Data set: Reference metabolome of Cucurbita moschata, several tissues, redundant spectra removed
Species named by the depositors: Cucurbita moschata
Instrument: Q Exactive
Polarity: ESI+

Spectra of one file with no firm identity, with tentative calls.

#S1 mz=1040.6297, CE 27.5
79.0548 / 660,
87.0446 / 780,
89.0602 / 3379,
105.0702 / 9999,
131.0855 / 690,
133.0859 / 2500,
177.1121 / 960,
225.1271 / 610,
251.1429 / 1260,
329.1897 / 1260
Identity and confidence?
Fragments with one fitting formula: 133.0859 C6H13O3+, 131.0855 C10H11+, 105.0702 C8H9+, 89.0602 C4H9O2+, 87.0446 C4H7O2+, 79.0548 C6H7+.

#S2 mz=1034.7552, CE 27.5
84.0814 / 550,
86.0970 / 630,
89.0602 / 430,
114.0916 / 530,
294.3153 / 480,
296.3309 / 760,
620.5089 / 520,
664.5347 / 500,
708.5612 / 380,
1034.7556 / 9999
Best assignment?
Fragments with one fitting formula: 114.0916 C6H12NO+, 89.0602 C4H9O2+, 86.0970 C5H12N+, 84.0814 C5H10N+.

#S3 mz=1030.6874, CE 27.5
85.1018 / 1760 "C6H13+",
87.0446 / 4409 "C4H7O2+",
89.0602 / 9999 "C4H9O2+",
91.0547 / 1700 "C7H7+ benzyl/tropylium",
121.0649 / 1650 "C8H9O+",
131.0703 / 1379 "C6H11O3+",
133.0859 / 6288 "C6H13O3+",
177.1121 / 2199 "C8H17O4+",
247.2057 / 1670 "C17H27O+",
291.2315 / 2440
Annotation?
[M+NH4]+ of C51H96O19, probably CCCCCCCCCc1ccc(OCCOCCOCCOCCOCCOCCOCCOCCOCCOCCOCCOCCOCCOCCOCCOCCOCCOCCO)cc1.
Candidates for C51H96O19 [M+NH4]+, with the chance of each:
  CCCCCCCCCc1ccc(OCCOCCOCCOCCOCCOCCOCCOCCOCCOCCOCCOCCOCCOCCOCCOCCOCCOCCO)cc1 (0.74)
  other (0.26)
